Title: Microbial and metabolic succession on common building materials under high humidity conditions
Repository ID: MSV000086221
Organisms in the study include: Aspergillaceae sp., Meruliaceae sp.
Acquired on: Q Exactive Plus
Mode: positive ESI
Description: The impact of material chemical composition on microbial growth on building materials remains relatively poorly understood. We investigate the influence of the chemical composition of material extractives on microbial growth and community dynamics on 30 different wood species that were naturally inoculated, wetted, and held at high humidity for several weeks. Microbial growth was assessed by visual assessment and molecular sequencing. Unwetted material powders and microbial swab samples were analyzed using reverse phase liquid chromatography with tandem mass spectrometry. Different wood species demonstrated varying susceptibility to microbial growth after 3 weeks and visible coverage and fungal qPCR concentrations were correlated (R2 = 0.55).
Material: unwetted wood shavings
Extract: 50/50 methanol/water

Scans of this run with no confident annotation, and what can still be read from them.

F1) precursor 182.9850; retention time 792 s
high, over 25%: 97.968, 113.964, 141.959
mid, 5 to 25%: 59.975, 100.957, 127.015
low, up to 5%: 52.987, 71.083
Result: Reads as inorganic or metal-containing ion. Estimated probability 0.80.

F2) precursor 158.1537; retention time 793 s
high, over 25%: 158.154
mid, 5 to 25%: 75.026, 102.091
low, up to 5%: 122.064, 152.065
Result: Likely formula C9H19NO ([M+H]+, ion C9H20NO+). Estimated probability 0.90.
Fragment ions: 158.154: precursor; 102.091: C5H12NO+ loss of C4H8

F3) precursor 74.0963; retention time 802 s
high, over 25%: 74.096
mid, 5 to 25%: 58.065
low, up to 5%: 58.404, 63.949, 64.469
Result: Composition C4H12N+; not identified further. Class: Organonitrogen compounds. This scan alone may not settle the call. Estimated probability 0.98.
Candidates, with the chance of each: Tetramethylammonium, C[N+](C)(C)C as [M]+: 0.30; N,N-Dimethylethylamine, CCN(C)C as [M+H]+: 0.09; none of these: 0.61
Fragment ions: 74.096: precursor; 58.065: C3H8N+ loss of CH4

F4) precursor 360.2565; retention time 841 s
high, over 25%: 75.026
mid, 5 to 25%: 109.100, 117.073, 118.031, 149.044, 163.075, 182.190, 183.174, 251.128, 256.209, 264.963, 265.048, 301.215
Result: Candidate ion formulas, none certain: C19H38NO3S+ (score 0.78, explains 66%). The first would be C19H37NO3S as [M+H]+. Under C19H38NO3S+: main product ions: 256.209 C15H30NS+, 183.174 C12H23O+, 182.190 C12H24N+, 163.075 C10H11O2+, 118.031 C4H8NOS+, 117.073 C6H13S+, 109.100 C8H13+, 75.026 C3H7S+.

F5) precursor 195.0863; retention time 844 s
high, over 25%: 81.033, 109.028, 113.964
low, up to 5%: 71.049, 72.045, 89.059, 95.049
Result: [M+H]+ of C7H14O6; probably Quebrachitol, COC1C(O)C(O)C(O)C(O)C1O or a near isomer. Class: Organooxygen compounds. Estimated probability 0.71.
Candidates for C7H14O6 [M+H]+, with the chance of each: Quebrachitol, COC1C(O)C(O)C(O)C(O)C1O: 0.33; none of these: 0.67
Fragment ions: 109.028: C6H5O2+ loss of CH10O4; 89.059: C4H9O2+; 81.033: C5H5O+

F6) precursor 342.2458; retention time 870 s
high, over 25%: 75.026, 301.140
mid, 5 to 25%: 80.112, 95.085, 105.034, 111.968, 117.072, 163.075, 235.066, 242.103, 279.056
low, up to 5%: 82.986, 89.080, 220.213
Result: Low-mass fragments fit 95.085 C7H11+. Candidate ion formulas, none certain: C19H36NO2S+ (score 0.32, explains 41%).

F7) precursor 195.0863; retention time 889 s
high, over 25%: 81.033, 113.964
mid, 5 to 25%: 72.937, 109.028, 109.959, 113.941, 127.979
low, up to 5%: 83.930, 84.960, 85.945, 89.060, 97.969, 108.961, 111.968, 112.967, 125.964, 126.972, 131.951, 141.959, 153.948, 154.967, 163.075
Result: Composition C7H15O6+; not identified further. Some main peaks are unassigned, so the spectrum may be mixed.

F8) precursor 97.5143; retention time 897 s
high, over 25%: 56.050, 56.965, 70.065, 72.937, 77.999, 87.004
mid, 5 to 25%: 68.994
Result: No confident match or formula.

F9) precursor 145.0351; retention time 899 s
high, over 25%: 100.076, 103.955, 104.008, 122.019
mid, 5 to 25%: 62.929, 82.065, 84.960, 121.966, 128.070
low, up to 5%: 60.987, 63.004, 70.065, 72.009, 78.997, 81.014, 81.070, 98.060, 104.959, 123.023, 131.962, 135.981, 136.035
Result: Unassigned.
